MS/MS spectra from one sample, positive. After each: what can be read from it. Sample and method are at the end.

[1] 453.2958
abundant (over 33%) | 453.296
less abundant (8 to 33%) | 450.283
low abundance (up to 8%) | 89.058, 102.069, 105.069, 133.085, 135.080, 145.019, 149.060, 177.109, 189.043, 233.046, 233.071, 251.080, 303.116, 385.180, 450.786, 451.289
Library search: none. No confident formula. By mass alone: 89.058 C4H9O2+. Possible markers: 89.058 (polyethylene glycol unit). RT 7.0 min.

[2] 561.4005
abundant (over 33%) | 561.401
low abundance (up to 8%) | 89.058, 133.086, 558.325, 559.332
Tentative composition C28H58NaO9+. A better scan would help confirm this. RT 7.0 min.

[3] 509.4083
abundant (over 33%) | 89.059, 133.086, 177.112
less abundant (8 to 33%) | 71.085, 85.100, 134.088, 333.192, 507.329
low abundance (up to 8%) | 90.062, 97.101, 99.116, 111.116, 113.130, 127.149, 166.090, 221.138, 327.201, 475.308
Peaks explained: 127.149 C9H19+, 97.101 C7H13+, 85.100 C6H13+, 71.085 C5H11+. Tentative composition C27H57O8+. Confidence 0.52. RT 7.3 min.
Chance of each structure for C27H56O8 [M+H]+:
0.21 CCCCCCCCCCCCCOCCOCCOCCOCCOCCOCCOCCO
0.04 CC(C)CCCCCCCCCCOCCOCCOCCOCCOCCOCCOCCO
0.75 something else

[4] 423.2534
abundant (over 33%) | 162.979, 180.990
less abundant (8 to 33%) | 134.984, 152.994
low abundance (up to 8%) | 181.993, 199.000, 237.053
Peaks explained: 180.990 C4H6O6P+, 162.979 C4H4O5P+. [M+H]+ of C20H39O7P; best candidate, uncertain: dibutyl 2-dibutoxyphosphorylbutanedioate, CCCCOC(=O)CC(C(=O)OCCCC)P(=O)(OCCCC)OCCCC. Class: Organic phosphonic acids and derivatives. Confidence 0.64. RT 7.4 min.
Chance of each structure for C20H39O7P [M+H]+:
0.64 dibutyl 2-dibutoxyphosphorylbutanedioate, CCCCOC(=O)CC(C(=O)OCCCC)P(=O)(OCCCC)OCCCC
0.36 something else

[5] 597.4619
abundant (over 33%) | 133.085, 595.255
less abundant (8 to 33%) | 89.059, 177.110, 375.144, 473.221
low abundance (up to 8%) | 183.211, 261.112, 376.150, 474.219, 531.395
Tentative composition C31H65O10+. A better scan would help confirm this. Much of the strong signal is not assigned to this ion. RT 7.5 min.

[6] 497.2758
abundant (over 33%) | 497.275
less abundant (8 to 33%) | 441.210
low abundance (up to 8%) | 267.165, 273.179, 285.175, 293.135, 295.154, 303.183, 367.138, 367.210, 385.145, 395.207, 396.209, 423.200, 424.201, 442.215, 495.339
Tentative composition C28H43NaO4P+. This ion alone may not settle the call. RT 7.6 min.

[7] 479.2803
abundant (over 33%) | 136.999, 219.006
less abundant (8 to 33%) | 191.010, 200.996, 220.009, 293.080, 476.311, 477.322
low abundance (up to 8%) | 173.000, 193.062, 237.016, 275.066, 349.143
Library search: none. Candidate ion formulas, none certain: C23H44O8P+ 0.26. RT 7.3 min.

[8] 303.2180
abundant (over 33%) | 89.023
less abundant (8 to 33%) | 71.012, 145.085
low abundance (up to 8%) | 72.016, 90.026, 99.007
[M+H]+ of C16H30O5; best candidate, uncertain: dibutyl 2-butoxybutanedioate, CCCCOC(=O)CC(OCCCC)C(=O)OCCCC. Confidence 0.58. RT 7.4 min.
Chance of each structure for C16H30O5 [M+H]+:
0.58 dibutyl 2-butoxybutanedioate, CCCCOC(=O)CC(OCCCC)C(=O)OCCCC
0.09 bis(2-methylpropyl) 2-(2-methylpropoxy)butanedioate, CC(C)COC(=O)CC(OCC(C)C)C(=O)OCC(C)C
0.33 something else

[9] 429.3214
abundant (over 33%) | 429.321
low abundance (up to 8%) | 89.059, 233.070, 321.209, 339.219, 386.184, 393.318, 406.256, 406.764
Composition C24H45O6+; not identified further. A better scan would help confirm this. RT 7.0 min.

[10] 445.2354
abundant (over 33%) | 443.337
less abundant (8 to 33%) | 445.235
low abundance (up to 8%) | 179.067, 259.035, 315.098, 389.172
Tentative composition C20H39NaO7P+. Much of the strong signal is not assigned to this ion. RT 7.4 min.

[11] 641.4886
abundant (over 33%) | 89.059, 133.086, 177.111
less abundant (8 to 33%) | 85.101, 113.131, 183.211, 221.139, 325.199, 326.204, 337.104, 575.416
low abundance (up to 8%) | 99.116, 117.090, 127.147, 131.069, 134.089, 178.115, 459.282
Assigned ions: 575.416 C31H59O9+, 177.111 C8H17O4+, 133.086 C6H13O3+, 89.059 C4H9O2+. Likely formula C33H68O11 ([M+H]+, ion C33H69O11+). Class: Organooxygen compounds. Confidence 0.76. RT 7.3 min.
Chance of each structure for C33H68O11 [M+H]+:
0.44 C13-Alcohol-10-ethoxylate, CCCCCCCCCCCCCOCCOCCOCCOCCOCCOCCOCCOCCOCCOCCO
0.05 CC(C)CCCCCCCCCCOCCOCCOCCOCCOCCOCCOCCOCCOCCOCCO
0.51 something else

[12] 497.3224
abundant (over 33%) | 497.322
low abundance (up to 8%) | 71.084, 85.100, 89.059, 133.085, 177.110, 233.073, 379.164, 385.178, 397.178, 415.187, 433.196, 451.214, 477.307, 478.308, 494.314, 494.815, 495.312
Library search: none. No confident formula. By mass alone: 89.059 C4H9O2+, 85.100 C6H13+, 71.084 C5H11+. Possible markers: 89.059 (polyethylene glycol unit). RT 7.0 min.

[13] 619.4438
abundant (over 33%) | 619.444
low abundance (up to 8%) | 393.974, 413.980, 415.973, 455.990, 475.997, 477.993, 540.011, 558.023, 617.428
Composition C31H64NaO10+; not identified further. This ion alone may not settle the call. RT 7.1 min.

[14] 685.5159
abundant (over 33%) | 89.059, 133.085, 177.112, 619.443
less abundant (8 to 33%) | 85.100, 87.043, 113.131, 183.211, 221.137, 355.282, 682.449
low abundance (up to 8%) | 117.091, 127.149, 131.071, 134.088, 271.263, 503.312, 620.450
Assigned ions: 133.085 C6H13O3+, 89.059 C4H9O2+. Likely formula C35H72O12 ([M+H]+, ion C35H73O12+). Class: Organooxygen compounds. Confidence 0.89. RT 7.3 min.
Chance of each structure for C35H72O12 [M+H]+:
0.42 CCCCCCCCCCCCCOCCOCCOCCOCCOCCOCCOCCOCCOCCOCCOCCO
0.05 CC(C)CCCCCCCCCCOCCOCCOCCOCCOCCOCCOCCOCCOCCOCCOCCO
0.53 something else

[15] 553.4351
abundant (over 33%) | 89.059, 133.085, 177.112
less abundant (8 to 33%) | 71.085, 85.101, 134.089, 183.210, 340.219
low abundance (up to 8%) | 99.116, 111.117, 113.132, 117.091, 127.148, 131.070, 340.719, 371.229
Likely formula C29H60O9 ([M+H]+, ion C29H61O9+). A better scan would help confirm this. Confidence 0.84. RT 7.4 min.
Chance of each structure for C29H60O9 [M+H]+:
0.29 CCCCCCCCCCCCCOCCOCCOCCOCCOCCOCCOCCOCCO
0.04 CC(C)CCCCCCCCCCOCCOCCOCCOCCOCCOCCOCCOCCO
0.67 something else

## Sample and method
Species: Homo sapiens
MS platform: maXis
Study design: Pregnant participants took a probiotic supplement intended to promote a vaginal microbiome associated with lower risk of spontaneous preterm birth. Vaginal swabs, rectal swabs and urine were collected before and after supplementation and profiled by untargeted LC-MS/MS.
Sample metadata: method: C18 RP-UHPLC, positive, Bruker maXis Impact; treatment: after probiotic supplement; material: rectal swab; clinical group: pregnant
Dataset: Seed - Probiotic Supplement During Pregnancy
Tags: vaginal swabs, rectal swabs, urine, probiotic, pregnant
